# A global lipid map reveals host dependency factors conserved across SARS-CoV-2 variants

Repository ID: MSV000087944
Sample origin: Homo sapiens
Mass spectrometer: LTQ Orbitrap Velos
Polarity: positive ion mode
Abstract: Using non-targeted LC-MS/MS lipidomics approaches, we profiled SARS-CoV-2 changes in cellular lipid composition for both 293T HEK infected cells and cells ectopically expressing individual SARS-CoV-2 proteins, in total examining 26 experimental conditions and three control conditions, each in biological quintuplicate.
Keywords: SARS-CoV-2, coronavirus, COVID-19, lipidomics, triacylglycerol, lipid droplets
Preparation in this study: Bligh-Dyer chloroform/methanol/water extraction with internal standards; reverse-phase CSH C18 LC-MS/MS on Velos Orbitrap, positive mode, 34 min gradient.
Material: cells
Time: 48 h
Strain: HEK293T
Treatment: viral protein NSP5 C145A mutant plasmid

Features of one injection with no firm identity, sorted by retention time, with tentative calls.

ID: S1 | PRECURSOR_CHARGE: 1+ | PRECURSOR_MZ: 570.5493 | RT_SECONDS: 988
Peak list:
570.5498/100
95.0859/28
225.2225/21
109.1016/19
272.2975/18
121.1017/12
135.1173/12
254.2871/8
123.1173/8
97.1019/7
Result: Ion formula probably C35H72NO4+. A better scan would help confirm this. Confidence 0.59.
Fragment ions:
  95.0859 = C7H11+
  97.1019 = C7H13+
  109.1016 = C8H13+
  121.1017 = C9H13+
  123.1173 = C9H15+
  135.1173 = C10H15+
  225.2225 = C15H29O+
  570.5498 = C35H72NO4+ precursor

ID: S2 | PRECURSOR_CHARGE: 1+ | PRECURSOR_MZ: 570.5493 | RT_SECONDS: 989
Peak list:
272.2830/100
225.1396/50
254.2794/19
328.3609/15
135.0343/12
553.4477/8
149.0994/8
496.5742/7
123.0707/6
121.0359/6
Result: Ion formula probably C35H72NO4+. A better scan would help confirm this. Some main peaks are unassigned, so the spectrum may be mixed.

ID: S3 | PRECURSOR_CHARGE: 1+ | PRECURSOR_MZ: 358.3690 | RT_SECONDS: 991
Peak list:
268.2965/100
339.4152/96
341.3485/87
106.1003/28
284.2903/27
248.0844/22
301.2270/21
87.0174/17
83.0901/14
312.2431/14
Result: Ion formula probably C22H48NO2+.

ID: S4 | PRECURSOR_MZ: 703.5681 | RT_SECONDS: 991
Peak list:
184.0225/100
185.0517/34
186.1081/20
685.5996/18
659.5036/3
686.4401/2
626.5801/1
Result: Ion formula probably C47H75O4+. A better scan would help confirm this. Some main peaks are unassigned, so the spectrum may be mixed.

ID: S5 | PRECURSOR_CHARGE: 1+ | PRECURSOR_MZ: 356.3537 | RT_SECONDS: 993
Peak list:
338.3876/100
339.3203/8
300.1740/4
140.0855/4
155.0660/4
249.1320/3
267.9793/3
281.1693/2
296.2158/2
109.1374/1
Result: The ion is C22H46NO2+. Some main peaks are unassigned, so the spectrum may be mixed.

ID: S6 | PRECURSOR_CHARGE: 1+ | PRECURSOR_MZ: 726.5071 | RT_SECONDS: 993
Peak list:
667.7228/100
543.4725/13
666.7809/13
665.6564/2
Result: Ion formula probably C38H74NNaO8P+. A better scan would help confirm this. Some main peaks are unassigned, so the spectrum may be mixed.

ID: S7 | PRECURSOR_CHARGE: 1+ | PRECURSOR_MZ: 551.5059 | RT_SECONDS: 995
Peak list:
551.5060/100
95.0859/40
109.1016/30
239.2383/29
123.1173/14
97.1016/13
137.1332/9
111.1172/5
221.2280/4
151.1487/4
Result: The ion is C35H67O4+. Confidence 1.00.
Fragment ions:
  95.0859 = C7H11+
  97.1016 = C7H13+
  109.1016 = C8H13+
  111.1172 = C8H15+
  123.1173 = C9H15+
  137.1332 = C10H17+
  151.1487 = C11H19+
  221.2280 = C16H29+
  239.2383 = C16H31O+
  551.5060 = C35H67O4+ precursor

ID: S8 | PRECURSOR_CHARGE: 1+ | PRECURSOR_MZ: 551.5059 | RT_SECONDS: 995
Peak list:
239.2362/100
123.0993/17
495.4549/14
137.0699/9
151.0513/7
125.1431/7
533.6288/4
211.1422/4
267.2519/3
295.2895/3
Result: Ion formula probably C35H67O4+. A better scan would help confirm this.

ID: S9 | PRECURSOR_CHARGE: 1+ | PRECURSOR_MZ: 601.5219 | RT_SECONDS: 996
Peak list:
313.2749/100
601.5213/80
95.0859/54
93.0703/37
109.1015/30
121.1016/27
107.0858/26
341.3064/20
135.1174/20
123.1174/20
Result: Ion formula probably C39H69O4+.
Fragment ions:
  93.0703 = C7H9+
  95.0859 = C7H11+
  107.0858 = C8H11+
  109.1015 = C8H13+
  121.1016 = C9H13+
  123.1174 = C9H15+
  135.1174 = C10H15+
  313.2749 = C19H37O3+
  341.3064 = C21H41O3+
  601.5213 = C39H69O4+ precursor

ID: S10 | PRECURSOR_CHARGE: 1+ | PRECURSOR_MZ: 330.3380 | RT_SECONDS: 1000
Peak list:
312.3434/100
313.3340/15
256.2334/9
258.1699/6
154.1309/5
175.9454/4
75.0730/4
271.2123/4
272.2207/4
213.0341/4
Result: Ion formula probably C20H44NO2+. Some main peaks are unassigned, so the spectrum may be mixed.

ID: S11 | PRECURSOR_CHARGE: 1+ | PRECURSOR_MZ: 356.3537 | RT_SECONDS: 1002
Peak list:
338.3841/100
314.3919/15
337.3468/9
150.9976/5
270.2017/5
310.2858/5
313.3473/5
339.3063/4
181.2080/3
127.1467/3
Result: The ion is C22H46NO2+. Some main peaks are unassigned, so the spectrum may be mixed.

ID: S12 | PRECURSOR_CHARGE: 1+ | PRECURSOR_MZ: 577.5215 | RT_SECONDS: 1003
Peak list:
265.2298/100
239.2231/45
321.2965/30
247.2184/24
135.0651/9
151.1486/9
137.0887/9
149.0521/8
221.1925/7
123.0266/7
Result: Ion formula probably C37H69O4+. A better scan would help confirm this. Some main peaks are unassigned, so the spectrum may be mixed.

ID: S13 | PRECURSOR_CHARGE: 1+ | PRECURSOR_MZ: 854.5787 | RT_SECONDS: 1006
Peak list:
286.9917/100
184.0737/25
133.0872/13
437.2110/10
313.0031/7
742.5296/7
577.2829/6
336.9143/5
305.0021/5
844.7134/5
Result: Ion formula probably C43H85NO13P+. A better scan would help confirm this.

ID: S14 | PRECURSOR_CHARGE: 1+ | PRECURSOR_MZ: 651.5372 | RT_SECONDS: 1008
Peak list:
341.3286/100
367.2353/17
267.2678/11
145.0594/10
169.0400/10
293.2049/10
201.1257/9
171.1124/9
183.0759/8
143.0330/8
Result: The ion is C43H71O4+. A better scan would help confirm this. Some main peaks are unassigned, so the spectrum may be mixed.

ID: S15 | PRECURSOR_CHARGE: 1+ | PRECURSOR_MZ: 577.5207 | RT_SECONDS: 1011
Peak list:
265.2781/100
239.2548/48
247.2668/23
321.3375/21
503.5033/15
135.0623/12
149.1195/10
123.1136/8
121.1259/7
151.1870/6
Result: Ion formula probably C37H69O4+. A better scan would help confirm this. Some main peaks are unassigned, so the spectrum may be mixed.

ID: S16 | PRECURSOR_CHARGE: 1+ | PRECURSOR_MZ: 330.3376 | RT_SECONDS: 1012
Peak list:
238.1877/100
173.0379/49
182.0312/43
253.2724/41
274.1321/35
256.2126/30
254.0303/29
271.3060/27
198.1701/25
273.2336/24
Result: Ion formula probably C20H44NO2+. A better scan would help confirm this. Some main peaks are unassigned, so the spectrum may be mixed.

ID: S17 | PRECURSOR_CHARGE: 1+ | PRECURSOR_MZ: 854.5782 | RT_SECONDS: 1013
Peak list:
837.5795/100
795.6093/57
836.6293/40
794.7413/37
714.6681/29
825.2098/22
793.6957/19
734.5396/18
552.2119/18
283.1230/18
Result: Ion formula probably C43H85NO13P+. A better scan would help confirm this.

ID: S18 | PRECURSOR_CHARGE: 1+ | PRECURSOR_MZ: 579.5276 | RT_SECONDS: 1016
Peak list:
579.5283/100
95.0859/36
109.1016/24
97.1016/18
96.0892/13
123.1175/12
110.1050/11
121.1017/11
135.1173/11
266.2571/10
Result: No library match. Formula: undetermined. By mass alone: 135.1173 C10H15+, 123.1175 C9H15+, 121.1017 C9H13+, 109.1016 C8H13+, 97.1016 C7H13+, 95.0859 C7H11+.

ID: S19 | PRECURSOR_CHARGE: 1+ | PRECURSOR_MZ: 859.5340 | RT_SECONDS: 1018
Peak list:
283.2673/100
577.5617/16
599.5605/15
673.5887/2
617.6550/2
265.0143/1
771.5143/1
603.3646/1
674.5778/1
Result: Ion formula probably C43H81NaO13P+. A better scan would help confirm this. Some main peaks are unassigned, so the spectrum may be mixed.

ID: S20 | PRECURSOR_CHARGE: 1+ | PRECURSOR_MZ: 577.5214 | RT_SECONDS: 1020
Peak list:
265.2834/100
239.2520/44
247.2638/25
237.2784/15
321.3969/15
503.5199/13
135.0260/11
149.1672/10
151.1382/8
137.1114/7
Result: Ion formula probably C37H69O4+. A better scan would help confirm this. Some main peaks are unassigned, so the spectrum may be mixed.

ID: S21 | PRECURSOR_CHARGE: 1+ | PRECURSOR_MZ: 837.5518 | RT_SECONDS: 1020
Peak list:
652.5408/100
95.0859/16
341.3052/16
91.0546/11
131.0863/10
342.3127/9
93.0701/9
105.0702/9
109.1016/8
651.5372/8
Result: The ion is C46H79NO10P+. The selected precursor is its M+1 isotope peak.

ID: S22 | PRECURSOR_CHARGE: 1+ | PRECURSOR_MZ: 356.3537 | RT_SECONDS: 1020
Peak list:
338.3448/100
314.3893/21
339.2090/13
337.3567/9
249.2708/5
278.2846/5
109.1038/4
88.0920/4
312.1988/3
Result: The ion is C22H46NO2+.

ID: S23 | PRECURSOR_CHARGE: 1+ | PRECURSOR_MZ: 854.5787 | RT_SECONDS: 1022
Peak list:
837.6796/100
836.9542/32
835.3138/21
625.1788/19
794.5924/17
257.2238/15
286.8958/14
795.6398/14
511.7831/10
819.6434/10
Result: Ion formula probably C43H85NO13P+. A better scan would help confirm this. Some main peaks are unassigned, so the spectrum may be mixed.

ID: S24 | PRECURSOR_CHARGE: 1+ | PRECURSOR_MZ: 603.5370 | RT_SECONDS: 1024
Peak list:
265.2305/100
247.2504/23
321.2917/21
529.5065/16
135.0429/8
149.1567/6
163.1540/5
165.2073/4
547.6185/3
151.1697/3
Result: Ion formula probably C39H71O4+. A better scan would help confirm this. Some main peaks are unassigned, so the spectrum may be mixed.

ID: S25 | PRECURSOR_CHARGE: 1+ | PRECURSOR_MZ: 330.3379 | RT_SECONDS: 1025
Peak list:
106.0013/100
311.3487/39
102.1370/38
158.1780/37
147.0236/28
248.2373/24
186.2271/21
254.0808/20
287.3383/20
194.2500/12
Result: Ion formula probably C20H44NO2+. Some main peaks are unassigned, so the spectrum may be mixed.

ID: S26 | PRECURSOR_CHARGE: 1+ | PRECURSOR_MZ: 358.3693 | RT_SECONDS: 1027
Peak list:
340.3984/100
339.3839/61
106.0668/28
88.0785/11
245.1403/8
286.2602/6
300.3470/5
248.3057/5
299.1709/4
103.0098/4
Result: Ion formula probably C22H48NO2+.

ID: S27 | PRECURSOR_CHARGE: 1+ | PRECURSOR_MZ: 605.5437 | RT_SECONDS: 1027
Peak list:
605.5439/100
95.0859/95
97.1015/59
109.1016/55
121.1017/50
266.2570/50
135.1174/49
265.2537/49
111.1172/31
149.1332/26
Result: Ion formula probably C39H71O4+. The selected precursor is its M+2 isotope peak. Confidence 0.55.

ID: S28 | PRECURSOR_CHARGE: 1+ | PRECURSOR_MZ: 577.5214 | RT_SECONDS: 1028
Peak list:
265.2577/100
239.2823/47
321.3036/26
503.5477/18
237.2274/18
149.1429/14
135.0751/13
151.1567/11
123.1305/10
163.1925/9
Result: Ion formula probably C37H69O4+. A better scan would help confirm this. Some main peaks are unassigned, so the spectrum may be mixed.

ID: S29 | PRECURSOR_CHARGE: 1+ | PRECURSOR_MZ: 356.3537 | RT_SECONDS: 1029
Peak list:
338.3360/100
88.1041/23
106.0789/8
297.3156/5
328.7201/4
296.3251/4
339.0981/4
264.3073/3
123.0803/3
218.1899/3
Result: Ion formula probably C22H46NO2+. Some main peaks are unassigned, so the spectrum may be mixed.

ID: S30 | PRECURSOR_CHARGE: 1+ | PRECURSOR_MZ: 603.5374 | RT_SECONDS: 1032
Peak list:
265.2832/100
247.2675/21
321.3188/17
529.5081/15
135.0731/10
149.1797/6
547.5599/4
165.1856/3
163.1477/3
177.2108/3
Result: Ion formula probably C39H71O4+. A better scan would help confirm this. Some main peaks are unassigned, so the spectrum may be mixed.

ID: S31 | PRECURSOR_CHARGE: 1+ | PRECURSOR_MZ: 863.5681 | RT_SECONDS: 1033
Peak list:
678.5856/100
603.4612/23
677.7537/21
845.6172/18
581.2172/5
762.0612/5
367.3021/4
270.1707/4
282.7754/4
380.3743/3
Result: Ion formula probably C50H80NaO10+.

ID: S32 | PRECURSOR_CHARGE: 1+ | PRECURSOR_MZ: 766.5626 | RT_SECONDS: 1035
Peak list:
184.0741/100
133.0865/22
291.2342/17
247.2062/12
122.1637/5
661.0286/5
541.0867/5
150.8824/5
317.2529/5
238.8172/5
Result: Ion formula probably C40H81NO10P+. A better scan would help confirm this. Confidence 0.69.
Fragment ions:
  184.0741 = C5H15NO4P+
  247.2062 = C17H27O+
  291.2342 = C19H31O2+

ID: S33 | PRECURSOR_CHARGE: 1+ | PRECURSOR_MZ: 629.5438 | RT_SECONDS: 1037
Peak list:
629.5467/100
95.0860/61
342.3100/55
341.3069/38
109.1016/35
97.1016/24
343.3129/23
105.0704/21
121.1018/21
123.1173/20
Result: Ion formula probably C41H71O4+.

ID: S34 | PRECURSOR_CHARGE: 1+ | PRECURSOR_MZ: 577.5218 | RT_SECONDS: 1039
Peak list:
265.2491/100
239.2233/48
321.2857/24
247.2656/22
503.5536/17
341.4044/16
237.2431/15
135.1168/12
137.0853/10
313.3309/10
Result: Ion formula probably C37H69O4+. A better scan would help confirm this. Some main peaks are unassigned, so the spectrum may be mixed.
